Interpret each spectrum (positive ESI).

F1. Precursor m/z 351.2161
81.070, 47 C6H9+ / 107.049, 999 C7H7O+ / 108.053, 96 / 114.091, 59 / 121.100, 44 C9H13+ / 123.117, 43 C9H15+ / 137.060, 209 C8H9O2+ / 138.063, 44 / 159.080, 50 C11H11O+ (C9H20O4 lost) / 161.096, 52 C11H13O+ (C9H18O4 lost) / 161.132, 44 C12H17+ (C8H14O5 lost) / 203.067, 44 / 203.143, 73 C14H19O+ (C6H12O4 lost) / 231.137, 38 / 243.173, 38 / 269.191, 58 C19H25O+ (CH6O4 lost) / 315.195, 121 C20H27O3+ (2 H2O lost) / 333.204, 53
ID: Likely formula C20H30O5 ([M+H]+, ion C20H31O5+). Estimated probability 0.89. RT = 9.7 min.
Structure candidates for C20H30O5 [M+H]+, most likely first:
  15% CC1C(=O)C(O)C2C(C)(CO)CCCC2(C)C1(O)CCc1ccoc1
  85% something else

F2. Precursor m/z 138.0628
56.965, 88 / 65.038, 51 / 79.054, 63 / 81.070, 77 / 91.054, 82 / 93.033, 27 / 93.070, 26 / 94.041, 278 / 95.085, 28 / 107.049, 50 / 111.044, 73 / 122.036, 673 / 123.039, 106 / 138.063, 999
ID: Tentative composition C8H9O2+. What was isolated is the M+1 isotope of that ion. Estimated probability 0.83. RT = 9.7 min

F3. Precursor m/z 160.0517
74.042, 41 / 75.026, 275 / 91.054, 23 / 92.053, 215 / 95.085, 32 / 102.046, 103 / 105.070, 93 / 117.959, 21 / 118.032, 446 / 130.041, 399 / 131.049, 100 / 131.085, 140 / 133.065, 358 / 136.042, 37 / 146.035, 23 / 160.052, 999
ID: Mass differences fit CH2O to 130.041. By mass alone: 95.085 C7H11+, 91.054 C7H7+. RT = 9.7 min

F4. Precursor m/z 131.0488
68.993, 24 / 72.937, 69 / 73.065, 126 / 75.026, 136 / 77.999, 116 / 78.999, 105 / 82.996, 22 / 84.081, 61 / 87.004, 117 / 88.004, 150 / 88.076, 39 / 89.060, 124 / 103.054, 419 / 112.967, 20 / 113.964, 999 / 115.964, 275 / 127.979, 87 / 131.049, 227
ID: Composition C9H7O+; not identified further. May be an in-source fragment. Some main peaks are unassigned, so the spectrum may be mixed. RT = 9.7 min

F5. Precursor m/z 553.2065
137.059, 999 C8H9O2+ / 147.044, 245 C9H7O2+ / 151.039, 240 C8H7O3+ / 161.060, 301 C10H9O2+ / 179.070, 753 C10H11O3+ / 203.070, 637 C12H11O3+ / 219.102, 163 C13H15O3+ / 225.092, 167 C15H13O2+ / 253.123, 147 C17H17O2+ / 277.086, 136 C18H13O3+ / 283.096, 139 C17H15O4+ / 285.112, 144 C17H17O4+ / 297.111, 195 C18H17O4+ / 299.129, 133 C18H19O4+ / 309.112, 138 C19H17O4+ / 310.120, 460 C19H18O4+• / 327.123, 220 C19H19O5+ / 328.129, 158 C19H20O5+•
ID: Tentative composition C30H33O10+. Estimated probability 0.77. RT = 9.7 min

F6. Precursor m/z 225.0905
73.065, 97 / 97.969, 39 / 99.969, 34 / 113.963, 109 / 123.116, 40 / 131.049, 105 C9H7O+ (C6H6O lost) / 141.959, 104 / 143.958, 35 / 149.024, 63 / 150.026, 100 / 169.065, 53 C12H9O+ (C3H4O lost) / 179.085, 150 C14H11+ (CH2O2 lost) / 181.086, 177 / 197.096, 60 C14H13O+ (CO lost) / 207.080, 672 C15H11O+ (H2O lost) / 208.085, 46 / 210.067, 96 C14H10O2+• / 225.091, 999 C15H13O2+ (precursor)
ID: Likely formula C15H12O2 ([M+H]+, ion C15H13O2+). Estimated probability 0.79. RT = 9.7 min

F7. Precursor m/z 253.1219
107.049, 645 C7H7O+ (C10H10O lost) / 119.049, 67 C8H7O+ (C9H10O lost) / 121.065, 744 C8H9O+ (C9H8O lost) / 131.049, 82 C9H7O+ (C8H10O lost) / 131.085, 206 C10H11+ (C7H6O2 lost) / 133.064, 70 C9H9O+ (C8H8O lost) / 145.065, 155 C10H9O+ (C7H8O lost) / 146.073, 111 C10H10O+• / 159.080, 693 C11H11O+ (C6H6O lost) / 160.052, 432 C10H8O2+• / 161.055, 85 / 175.075, 472 C11H11O2+ (C6H6 lost) / 199.075, 322 C13H11O2+ (C4H6 lost) / 200.078, 77 / 219.101, 999 / 225.091, 221 C15H13O2+ (C2H4 lost) / 237.075, 86 / 253.122, 589 C17H17O2+ (precursor)
ID: Tentative composition C17H17O2+. Estimated probability 0.83. RT = 9.8 min.
Structure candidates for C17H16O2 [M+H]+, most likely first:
  10% p-(3,4-Dihydro-6-methoxy-2-naphthyl)phenol, COc1ccc2c(c1)CCC(c1ccc(O)cc1)=C2
  90% something else

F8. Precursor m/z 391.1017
137.060, 597 C8H9O2+ / 149.023, 999 C8H5O3+ / 151.039, 145 C8H7O3+ / 153.054, 126 C8H9O3+ / 157.065, 91 C11H9O+ / 165.054, 117 C9H9O3+ / 175.075, 59 C11H11O2+ / 177.054, 108 C10H9O3+ / 179.070, 125 C10H11O3+ / 189.091, 218 C12H13O2+ / 194.056, 163 / 205.086, 219 C12H13O3+ (C7H6O6 lost) / 233.081, 160 C13H13O4+ (C6H6O5 lost) / 305.083, 60 / 337.107, 499 / 338.109, 219 / 345.058, 175 / 391.101, 948 C19H19O9+ (precursor)
ID: Tentative composition C19H19O9+. Estimated probability 0.83. RT = 9.9 min

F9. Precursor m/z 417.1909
121.065, 151 C8H9O+ / 131.049, 27 / 137.059, 999 C8H9O2+ / 143.040, 22 / 146.073, 39 / 147.080, 121 C10H11O+ / 151.039, 38 / 151.075, 23 / 153.055, 34 / 161.059, 28 / 163.075, 33 / 175.076, 176 C11H11O2+ / 181.051, 26 / 189.090, 33 / 191.070, 179 C11H11O3+ / 217.085, 474 C13H13O3+ / 269.116, 23 / 271.060, 46 C15H11O5+ (C8H18O2 lost)
ID: Tentative composition C23H29O7+. Estimated probability 0.87. RT = 9.9 min

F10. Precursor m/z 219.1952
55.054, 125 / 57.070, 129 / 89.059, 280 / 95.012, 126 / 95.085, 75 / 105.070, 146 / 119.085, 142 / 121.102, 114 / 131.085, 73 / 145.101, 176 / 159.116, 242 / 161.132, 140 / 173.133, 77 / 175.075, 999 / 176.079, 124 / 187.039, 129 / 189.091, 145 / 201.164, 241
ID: Tentative composition C12H27O3+. Some main peaks are unassigned, so the spectrum may be mixed. RT = 10.0 min

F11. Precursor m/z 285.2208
81.070, 212 C6H9+ / 93.070, 245 C7H9+ (C13H20O lost) / 95.085, 306 C7H11+ (C13H18O lost) / 107.049, 226 C7H7O+ (C13H22 lost) / 107.085, 309 C8H11+ (C12H18O lost) / 109.101, 205 C8H13+ (C12H16O lost) / 121.028, 475 / 121.101, 237 C9H13+ (C11H16O lost) / 131.086, 234 C10H11+ (C10H18O lost) / 133.101, 229 C10H13+ (C10H16O lost) / 145.101, 302 C11H13+ (C9H16O lost) / 159.117, 248 C12H15+ (C8H14O lost) / 171.117, 206 C13H15+ (C7H14O lost) / 197.133, 214 C15H17+ (C5H12O lost) / 225.163, 203 C17H21+ (C3H8O lost) / 227.179, 205 C17H23+ (C3H6O lost) / 267.211, 397 C20H27+ (H2O lost) / 285.220, 999 C20H29O+ (precursor)
ID: Composition C20H29O+; not identified further. Estimated probability 1.00. RT = 10.0 min

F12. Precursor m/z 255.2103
59.049, 244 / 81.069, 291 C6H9+ (C13H18 lost) / 95.085, 336 C7H11+ (C12H16 lost) / 105.034, 380 / 105.069, 256 C8H9+ (C11H18 lost) / 109.101, 257 C8H13+ (C11H14 lost) / 121.028, 999 / 133.101, 301 C10H13+ (C9H14 lost) / 145.101, 367 C11H13+ (C8H14 lost) / 147.117, 364 C11H15+ (C8H12 lost) / 159.117, 295 C12H15+ (C7H12 lost) / 161.132, 306 C12H17+ (C7H10 lost) / 163.075, 999 / 195.138, 270 / 199.148, 305 C15H19+ (C4H8 lost) / 201.163, 363 C15H21+ (C4H6 lost) / 214.216, 487 / 255.210, 838 C19H27+ (precursor)
ID: Tentative composition C19H27+. The call may need more than this one scan. Estimated probability 0.82. RT = 10.1 min.
Structure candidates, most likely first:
  25% C=C1CCCC2(C)c3ccc(C(C)C)cc3CCC12 as [M+H]+
  20% 18-Norabieta-8,11,13-trien-4-ol, CC(C)c1ccc2c(c1)CCC1C(C)(O)CCCC21C as [M+H-H2O]+
  4% C=C1CCC(C)C2c3ccc(C(C)C)cc3CCC12 as [M+H]+
  4% CC1=CCC2(C)c3ccc(C(C)C)cc3CCC2C1 as [M+H]+
  47% something else

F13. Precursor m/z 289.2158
81.070, 469 C6H9+ / 93.070, 385 C7H9+ (C12H20O2 lost) / 95.085, 420 C7H11+ (C12H18O2 lost) / 105.070, 353 C8H9+ (C11H20O2 lost) / 107.085, 432 C8H11+ (C11H18O2 lost) / 109.101, 386 C8H13+ (C11H16O2 lost) / 119.085, 391 C9H11+ (C10H18O2 lost) / 121.101, 379 C9H13+ (C10H16O2 lost) / 123.117, 373 C9H15+ (C10H14O2 lost) / 133.101, 418 C10H13+ (C9H16O2 lost) / 145.101, 309 C11H13+ (C8H16O2 lost) / 147.117, 490 C11H15+ (C8H14O2 lost) / 149.132, 314 C11H17+ (C8H12O2 lost) / 153.018, 754 / 161.133, 390 C12H17+ (C7H12O2 lost) / 163.039, 999 / 271.206, 374 C19H27O+ (H2O lost) / 289.216, 307 C19H29O2+ (precursor)
ID: Composition C19H29O2+; not identified further. Estimated probability 0.99. RT = 10.1 min

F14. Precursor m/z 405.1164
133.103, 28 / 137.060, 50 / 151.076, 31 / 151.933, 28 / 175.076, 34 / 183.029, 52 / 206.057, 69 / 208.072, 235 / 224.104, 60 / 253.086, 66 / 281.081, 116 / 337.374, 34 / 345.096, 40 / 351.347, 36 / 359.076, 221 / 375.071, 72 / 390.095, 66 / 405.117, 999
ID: Formula candidates: C20H21O9+, score 0.53; C14H22N4O8P+, score 0.10. Top candidate: [M+H]+ of C20H20O9. Under C20H21O9+: fragments: 375.071 C18H15O9+, 359.076 C18H15O8+, 345.096 C18H17O7+, 281.081 C17H13O4+, 253.086 C16H13O3+, 183.029 C8H7O5+, 175.076 C11H11O2+, 151.076 C9H11O2+, 137.060 C8H9O2+. Mass differences fit C2H6O to 359.076, C2H4O2 to 345.096. RT = 10.1 min

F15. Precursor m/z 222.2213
71.049, 53 / 81.070, 90 C6H9+ (C9H19N lost) / 93.070, 55 C7H9+ (C8H19N lost) / 95.085, 126 C7H11+ (C8H17N lost) / 99.044, 203 / 107.085, 69 C8H11+ (C7H17N lost) / 109.101, 169 C8H13+ (C7H15N lost) / 121.101, 53 C9H13+ (C6H15N lost) / 123.117, 469 C9H15+ (C6H13N lost) / 135.117, 244 C10H15+ (C5H13N lost) / 147.117, 86 / 149.023, 999 / 149.132, 539 C11H17+ (C4H11N lost) / 163.148, 48 C12H19+ (C3H9N lost) / 177.054, 101 / 191.070, 47 / 192.078, 46 / 205.195, 240 C15H25+ (NH3 lost)
ID: Likely formula C15H24 ([M+NH4]+, ion C15H28N+). Estimated probability 0.74. RT = 10.1 min

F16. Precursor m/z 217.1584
69.070, 251 C5H9+ (C10H12O lost) / 83.049, 301 C5H7O+ (C10H14 lost) / 95.085, 221 C7H11+ (C8H10O lost) / 105.070, 275 C8H9+ (C7H12O lost) / 107.086, 231 C8H11+ (C7H10O lost) / 109.065, 629 C7H9O+ (C8H12 lost) / 109.101, 366 C8H13+ (C7H8O lost) / 111.044, 398 / 111.080, 239 C7H11O+ (C8H10 lost) / 121.101, 291 C9H13+ (C6H8O lost) / 133.101, 218 C10H13+ (C5H8O lost) / 145.101, 288 C11H13+ (C4H8O lost) / 155.070, 871 / 157.101, 202 C12H13+ (C3H8O lost) / 161.096, 260 C11H13O+ (C4H8 lost) / 173.080, 751 / 199.148, 352 C15H19+ (H2O lost) / 217.158, 999 C15H21O+ (precursor)
ID: Tentative composition C15H21O+. Estimated probability 0.84. RT = 10.1 min

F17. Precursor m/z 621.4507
81.070, 79 C6H9+ / 95.085, 70 C7H11+ / 100.867, 41 / 137.096, 48 C9H13O+ / 147.117, 52 C11H15+ / 227.144, 48 / 253.195, 66 C19H25+ / 271.205, 67 C19H27O+ / 283.205, 224 C20H27O+ / 285.222, 186 C20H29O+ / 301.141, 47 / 301.215, 416 C20H29O2+ / 303.231, 999 C20H31O2+ / 304.236, 64 / 319.227, 108 C20H31O3+ / 343.225, 70 / 395.107, 55
ID: Likely formula C40H60O5 ([M+H]+, ion C40H61O5+). Estimated probability 0.70. RT = 10.2 min

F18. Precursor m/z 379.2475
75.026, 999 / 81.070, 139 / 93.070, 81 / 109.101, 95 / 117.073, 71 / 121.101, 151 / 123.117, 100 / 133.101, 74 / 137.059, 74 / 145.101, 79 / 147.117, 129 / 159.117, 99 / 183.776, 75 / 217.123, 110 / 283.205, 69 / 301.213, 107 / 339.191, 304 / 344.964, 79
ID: Likely formula C22H34O5 ([M+H]+, ion C22H35O5+). Some main peaks are unassigned, so the spectrum may be mixed. RT = 10.3 min

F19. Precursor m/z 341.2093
75.026, 876 / 81.070, 313 C6H9+ / 93.070, 199 C7H9+ / 95.085, 434 C7H11+ / 107.085, 269 C8H11+ / 109.101, 433 C8H13+ / 121.101, 288 C9H13+ / 123.117, 701 C9H15+ / 135.117, 205 C10H15+ / 147.117, 205 C11H15+ (C9H15NaO3 lost) / 149.133, 253 C11H17+ (C9H13NaO3 lost) / 187.149, 232 C14H19+ (C6H11NaO3 lost) / 269.226, 375 / 287.201, 238 C19H27O2+ (CH3NaO lost) / 287.236, 731 / 288.240, 351 / 305.246, 243 / 341.208, 999 C20H30NaO3+ (precursor)
ID: Likely formula C20H30O3 ([M+Na]+, ion C20H30NaO3+). Estimated probability 0.73. RT = 10.4 min

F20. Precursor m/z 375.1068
95.085, 135 C7H11+ / 107.085, 47 C8H11+ / 109.101, 56 C8H13+ / 121.101, 57 C9H13+ / 135.117, 249 / 151.096, 42 / 167.034, 35 C8H7O4+ / 192.041, 203 C10H8O4+• / 194.057, 33 C10H10O4+• / 287.093, 33 / 293.186, 38 / 302.186, 39 / 315.086, 171 C17H15O6+ (C2H4O2 lost) / 317.065, 38 C16H13O7+ (C3H6O lost) / 329.064, 202 / 343.080, 122 C18H15O7+ (CH4O lost) / 360.080, 176 / 375.106, 999 C19H19O8+ (precursor)
ID: Likely formula C19H18O8 ([M+H]+, ion C19H19O8+). Estimated probability 0.95. RT = 10.4 min

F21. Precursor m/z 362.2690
75.026, 336 / 81.070, 94 C6H9+ / 95.085, 246 C7H11+ / 107.085, 170 C8H11+ / 109.101, 247 C8H13+ / 123.117, 177 C9H15+ / 133.101, 144 C10H13+ / 145.101, 90 C11H13+ / 149.133, 160 C11H17+ / 159.117, 148 C12H15+ / 211.148, 84 / 215.180, 177 C16H23+ (C6H13NO3 lost) / 229.159, 159 C16H21O+ (C6H15NO2 lost) / 247.169, 999 C16H23O2+ (C6H13NO lost) / 267.211, 169 C20H27+ (C2H9NO3 lost) / 285.221, 975 C20H29O+ (C2H7NO2 lost) / 286.223, 159 / 303.231, 500 C20H31O2+ (C2H5NO lost)
ID: Tentative composition C22H36NO3+. Estimated probability 0.84. RT = 10.4 min

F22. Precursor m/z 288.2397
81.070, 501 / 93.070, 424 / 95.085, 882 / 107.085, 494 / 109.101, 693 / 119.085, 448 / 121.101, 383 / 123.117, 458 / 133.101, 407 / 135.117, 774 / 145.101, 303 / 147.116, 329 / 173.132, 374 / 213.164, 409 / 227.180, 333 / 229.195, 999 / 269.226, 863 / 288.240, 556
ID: By mass alone: 135.117 C10H15+, 123.117 C9H15+, 121.101 C9H13+, 109.101 C8H13+, 107.085 C8H11+, 95.085 C7H11+, 93.070 C7H9+, 81.070 C6H9+. RT = 10.4 min

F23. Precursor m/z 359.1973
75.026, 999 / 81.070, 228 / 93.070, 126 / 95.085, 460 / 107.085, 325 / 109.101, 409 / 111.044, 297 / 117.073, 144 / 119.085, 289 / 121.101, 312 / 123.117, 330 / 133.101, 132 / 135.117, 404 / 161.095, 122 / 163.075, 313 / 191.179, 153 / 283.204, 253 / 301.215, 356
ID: By mass alone: 135.117 C10H15+, 133.101 C10H13+, 123.117 C9H15+, 121.101 C9H13+, 119.085 C9H11+, 111.044 C6H7O2+, 109.101 C8H13+, 107.085 C8H11+, 95.085 C7H11+, 93.070 C7H9+, 81.070 C6H9+. RT = 10.5 min

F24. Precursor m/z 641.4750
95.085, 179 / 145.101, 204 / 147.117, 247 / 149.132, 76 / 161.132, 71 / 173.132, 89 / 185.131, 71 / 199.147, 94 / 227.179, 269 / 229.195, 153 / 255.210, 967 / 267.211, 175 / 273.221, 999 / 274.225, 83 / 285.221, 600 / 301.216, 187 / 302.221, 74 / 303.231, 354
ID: By mass alone: 173.132 C13H17+, 161.132 C12H17+, 149.132 C11H17+, 147.117 C11H15+, 145.101 C11H13+, 95.085 C7H11+. RT = 10.5 min

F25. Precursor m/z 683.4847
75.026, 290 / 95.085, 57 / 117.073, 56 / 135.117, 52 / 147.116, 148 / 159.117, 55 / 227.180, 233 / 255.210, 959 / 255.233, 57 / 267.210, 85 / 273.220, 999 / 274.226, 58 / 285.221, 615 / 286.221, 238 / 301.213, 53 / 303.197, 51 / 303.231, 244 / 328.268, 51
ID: By mass alone: 159.117 C12H15+, 147.116 C11H15+, 135.117 C10H15+, 95.085 C7H11+. RT = 10.5 min

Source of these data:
The study covers: Aspergillaceae sp., Meruliaceae sp.
Instrument: Q Exactive Plus
Preparation in this study: Swabs extracted in ethanol, dried and reconstituted in 5% acetonitrile/water with 0.1% formic acid; wood shavings (20 mg) extracted in 50/50 methanol/water overnight; reversed-phase LC-MS/MS on Q Exactive Plus.
Extract: 50/50 methanol/water
Material: unwetted wood shavings
Dataset: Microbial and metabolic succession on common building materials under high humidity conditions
